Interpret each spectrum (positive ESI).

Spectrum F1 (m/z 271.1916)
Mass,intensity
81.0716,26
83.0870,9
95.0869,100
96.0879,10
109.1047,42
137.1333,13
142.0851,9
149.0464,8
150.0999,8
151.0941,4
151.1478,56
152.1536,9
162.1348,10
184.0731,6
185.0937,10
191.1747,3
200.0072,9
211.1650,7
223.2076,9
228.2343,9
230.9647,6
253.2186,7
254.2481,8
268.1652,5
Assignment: Ion formula C15H27O4+; adduct and structure open. This scan alone may not settle the call. Eluted at 4.4 min.

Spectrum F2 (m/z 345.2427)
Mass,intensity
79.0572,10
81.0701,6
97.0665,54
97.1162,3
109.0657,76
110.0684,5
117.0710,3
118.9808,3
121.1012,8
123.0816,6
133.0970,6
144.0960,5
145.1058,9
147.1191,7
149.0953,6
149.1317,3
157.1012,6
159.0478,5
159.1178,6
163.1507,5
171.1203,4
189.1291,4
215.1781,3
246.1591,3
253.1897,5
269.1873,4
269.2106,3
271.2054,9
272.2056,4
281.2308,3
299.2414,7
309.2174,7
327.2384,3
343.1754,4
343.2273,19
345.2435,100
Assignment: Ion formula C22H33O3+; adduct and structure open. This scan alone may not settle the call. Eluted at 4.1 min.

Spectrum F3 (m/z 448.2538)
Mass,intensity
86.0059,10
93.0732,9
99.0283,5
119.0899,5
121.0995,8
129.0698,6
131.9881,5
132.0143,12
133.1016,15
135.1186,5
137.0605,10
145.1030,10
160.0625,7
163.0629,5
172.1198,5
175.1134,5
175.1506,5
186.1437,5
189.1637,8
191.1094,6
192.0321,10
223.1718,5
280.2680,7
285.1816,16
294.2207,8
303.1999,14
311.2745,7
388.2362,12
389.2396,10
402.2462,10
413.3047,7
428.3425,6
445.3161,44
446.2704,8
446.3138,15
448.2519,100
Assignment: Fragments with one fitting formula: 172.1198 C6H14N5O+, 133.1016 C10H13+, 129.0698 C10H9+. Formula: undetermined. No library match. Eluted at 4.3 min.

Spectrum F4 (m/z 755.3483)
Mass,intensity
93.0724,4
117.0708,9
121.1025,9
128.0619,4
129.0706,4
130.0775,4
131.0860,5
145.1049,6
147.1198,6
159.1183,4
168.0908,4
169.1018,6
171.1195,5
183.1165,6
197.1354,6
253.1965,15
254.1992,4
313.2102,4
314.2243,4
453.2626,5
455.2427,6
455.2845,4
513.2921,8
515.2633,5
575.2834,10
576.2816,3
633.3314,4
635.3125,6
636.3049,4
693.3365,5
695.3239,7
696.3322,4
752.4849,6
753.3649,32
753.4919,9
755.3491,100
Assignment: Fragments with one fitting formula: 169.1018 C13H13+, 131.0860 C10H11+, 129.0706 C10H9+, 121.1025 C9H13+, 117.0708 C9H9+. Formula: undetermined. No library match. Eluted at 4.3 min.

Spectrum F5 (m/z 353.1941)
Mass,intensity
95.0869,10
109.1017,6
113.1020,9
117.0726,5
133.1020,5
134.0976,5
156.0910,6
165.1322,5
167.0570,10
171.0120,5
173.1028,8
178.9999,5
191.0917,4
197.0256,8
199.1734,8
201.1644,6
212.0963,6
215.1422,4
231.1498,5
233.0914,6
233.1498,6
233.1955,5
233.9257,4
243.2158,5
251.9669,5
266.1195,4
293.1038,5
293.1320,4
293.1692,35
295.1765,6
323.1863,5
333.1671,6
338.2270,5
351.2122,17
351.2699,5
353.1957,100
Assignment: Best ion formula, uncertain: C17H30NaO6+. This scan alone may not settle the call. Eluted at 4.2 min.

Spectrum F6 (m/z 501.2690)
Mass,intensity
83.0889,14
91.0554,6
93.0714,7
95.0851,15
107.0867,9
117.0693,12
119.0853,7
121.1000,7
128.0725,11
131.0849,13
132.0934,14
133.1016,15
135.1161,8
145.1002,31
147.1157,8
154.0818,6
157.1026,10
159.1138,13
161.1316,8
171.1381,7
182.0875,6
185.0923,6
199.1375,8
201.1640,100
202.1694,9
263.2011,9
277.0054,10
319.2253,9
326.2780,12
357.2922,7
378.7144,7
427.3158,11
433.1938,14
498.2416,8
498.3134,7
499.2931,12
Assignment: Best ion formula, uncertain: C25H41O10+. Eluted at 4.1 min.

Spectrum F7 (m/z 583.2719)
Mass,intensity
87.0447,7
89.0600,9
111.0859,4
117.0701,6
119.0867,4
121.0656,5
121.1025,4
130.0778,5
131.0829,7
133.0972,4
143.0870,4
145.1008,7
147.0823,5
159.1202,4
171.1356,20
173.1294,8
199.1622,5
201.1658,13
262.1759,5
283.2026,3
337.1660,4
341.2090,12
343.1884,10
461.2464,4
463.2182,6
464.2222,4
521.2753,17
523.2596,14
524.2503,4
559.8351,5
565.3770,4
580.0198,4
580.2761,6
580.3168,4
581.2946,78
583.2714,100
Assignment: Fragments with one fitting formula: 143.0870 C11H11+, 121.0656 C8H9O+, 117.0701 C9H9+, 89.0600 C4H9O2+, 87.0447 C4H7O2+. Formula: undetermined. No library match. Eluted at 4.0 min.

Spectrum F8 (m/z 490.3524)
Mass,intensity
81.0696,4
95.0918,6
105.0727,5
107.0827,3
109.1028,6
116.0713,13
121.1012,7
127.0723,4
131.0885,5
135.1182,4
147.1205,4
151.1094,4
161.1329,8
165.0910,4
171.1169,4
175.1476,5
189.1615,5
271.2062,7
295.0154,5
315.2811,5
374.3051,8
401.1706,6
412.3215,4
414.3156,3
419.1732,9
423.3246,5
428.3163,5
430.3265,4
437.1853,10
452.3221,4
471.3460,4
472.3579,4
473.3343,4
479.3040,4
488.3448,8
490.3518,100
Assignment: Fragments with one fitting formula: 171.1169 C13H15+, 161.1329 C12H17+, 121.1012 C9H13+, 116.0713 C5H10NO2+, 81.0696 C6H9+. Formula: undetermined. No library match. Eluted at 4.1 min.

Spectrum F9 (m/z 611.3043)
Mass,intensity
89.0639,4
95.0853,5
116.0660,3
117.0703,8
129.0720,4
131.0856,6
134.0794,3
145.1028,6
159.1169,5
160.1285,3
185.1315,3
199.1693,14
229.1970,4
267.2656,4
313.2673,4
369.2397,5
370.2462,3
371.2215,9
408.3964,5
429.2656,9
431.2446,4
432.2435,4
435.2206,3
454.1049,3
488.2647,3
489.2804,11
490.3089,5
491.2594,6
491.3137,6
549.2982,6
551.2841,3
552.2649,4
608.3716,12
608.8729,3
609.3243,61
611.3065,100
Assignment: Fragments with one fitting formula: 159.1169 C12H15+, 145.1028 C11H13+, 131.0856 C10H11+, 117.0703 C9H9+, 95.0853 C7H11+. Formula: undetermined. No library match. Eluted at 4.4 min.

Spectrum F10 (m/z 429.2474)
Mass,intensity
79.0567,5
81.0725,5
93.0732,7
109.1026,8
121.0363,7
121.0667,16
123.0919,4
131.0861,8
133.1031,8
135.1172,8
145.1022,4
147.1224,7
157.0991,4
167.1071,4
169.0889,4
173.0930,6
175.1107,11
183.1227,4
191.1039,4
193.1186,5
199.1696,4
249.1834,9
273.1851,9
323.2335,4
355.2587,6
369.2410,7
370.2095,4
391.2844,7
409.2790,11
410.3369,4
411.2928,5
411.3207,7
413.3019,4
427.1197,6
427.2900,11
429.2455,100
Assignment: Mass differences fit C6H12O6 to 249.1834. Fragments with one fitting formula: 173.0930 C7H13N2O3+, 145.1022 C11H13+, 135.1172 C10H15+, 131.0861 C10H11+, 123.0919 C7H11N2+. Formula: undetermined. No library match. Eluted at 4.3 min.

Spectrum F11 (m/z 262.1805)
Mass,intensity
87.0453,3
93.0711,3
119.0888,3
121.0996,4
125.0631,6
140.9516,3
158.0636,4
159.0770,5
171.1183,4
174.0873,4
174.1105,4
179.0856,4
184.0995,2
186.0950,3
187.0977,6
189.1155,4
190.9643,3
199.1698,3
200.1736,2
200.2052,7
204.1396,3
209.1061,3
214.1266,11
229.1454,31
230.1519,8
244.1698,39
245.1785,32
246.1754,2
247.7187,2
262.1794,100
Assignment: Mass differences fit H2O to 244.1698. Fragments with one fitting formula: 171.1183 C13H15+, 93.0711 C7H9+, 87.0453 C4H7O2+. Formula: undetermined. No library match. Eluted at 4.3 min.

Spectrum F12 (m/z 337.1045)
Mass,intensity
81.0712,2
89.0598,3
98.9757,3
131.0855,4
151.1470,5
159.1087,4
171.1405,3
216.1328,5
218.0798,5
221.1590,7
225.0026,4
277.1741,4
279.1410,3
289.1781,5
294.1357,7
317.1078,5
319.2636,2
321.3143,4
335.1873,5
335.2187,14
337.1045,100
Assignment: Ion formula C18H18NaO5+; adduct and structure open. This ion alone may not settle the call. Eluted at 4.2 min.

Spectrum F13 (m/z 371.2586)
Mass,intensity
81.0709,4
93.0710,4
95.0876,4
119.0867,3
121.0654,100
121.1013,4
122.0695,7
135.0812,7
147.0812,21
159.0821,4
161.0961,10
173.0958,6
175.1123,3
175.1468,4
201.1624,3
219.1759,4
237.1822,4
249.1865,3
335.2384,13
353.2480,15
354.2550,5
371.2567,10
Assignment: Mass differences fit H2O to 353.2480, 2 H2O to 335.2384. [M+H]+ of C24H34O3; best candidate, uncertain: 3-Oxochola-1,4-dien-24-oic Acid, CC(CCC(=O)O)C1CCC2C3CCC4=CC(=O)C=CC4(C)C3CCC12C. Likely class: Steroids and steroid derivatives. Eluted at 4.4 min.
Chance of each structure for C24H34O3 [M+H]+: 3-Oxochola-1,4-dien-24-oic Acid, CC(CCC(=O)O)C1CCC2C3CCC4=CC(=O)C=CC4(C)C3CCC12C: 0.63 | something else: 0.37

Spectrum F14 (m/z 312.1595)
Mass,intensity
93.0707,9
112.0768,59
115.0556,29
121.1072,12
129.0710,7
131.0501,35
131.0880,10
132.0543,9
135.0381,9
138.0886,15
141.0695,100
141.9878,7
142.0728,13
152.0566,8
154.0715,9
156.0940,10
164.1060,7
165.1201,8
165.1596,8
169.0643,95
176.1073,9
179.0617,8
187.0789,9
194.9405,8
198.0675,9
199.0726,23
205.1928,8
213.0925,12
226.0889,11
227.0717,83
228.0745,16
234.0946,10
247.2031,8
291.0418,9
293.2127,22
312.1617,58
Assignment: Best ion formula, uncertain: C19H22NO3+. Eluted at 4.3 min.

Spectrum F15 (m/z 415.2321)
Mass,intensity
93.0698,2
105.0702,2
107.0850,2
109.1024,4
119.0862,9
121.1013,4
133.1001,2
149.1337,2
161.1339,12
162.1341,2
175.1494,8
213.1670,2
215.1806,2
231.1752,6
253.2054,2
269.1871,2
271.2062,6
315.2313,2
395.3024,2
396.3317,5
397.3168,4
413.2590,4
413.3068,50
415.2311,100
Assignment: Fragments with one fitting formula: 161.1339 C12H17+, 121.1013 C9H13+, 119.0862 C9H11+, 109.1024 C8H13+. Formula: undetermined. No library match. Eluted at 4.0 min.

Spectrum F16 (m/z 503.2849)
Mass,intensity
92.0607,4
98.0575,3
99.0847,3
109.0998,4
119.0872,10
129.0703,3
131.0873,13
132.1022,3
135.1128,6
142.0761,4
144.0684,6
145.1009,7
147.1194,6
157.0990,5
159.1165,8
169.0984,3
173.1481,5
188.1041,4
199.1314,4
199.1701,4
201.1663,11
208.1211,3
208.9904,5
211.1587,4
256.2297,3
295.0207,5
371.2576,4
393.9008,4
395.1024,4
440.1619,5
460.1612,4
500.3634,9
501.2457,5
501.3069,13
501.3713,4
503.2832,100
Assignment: Fragments with one fitting formula: 135.1128 C5H15N2O2+, 129.0703 C10H9+. Formula: undetermined. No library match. Eluted at 4.0 min.

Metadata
Species: Homo sapiens
Acquired on: maXis
Method: RP C18 LC-MS/MS positive, maXis qTOF
Material: feces (swab extract)
Extract: 90% ethanol
Project: AMG 500 antibiotics 09222016
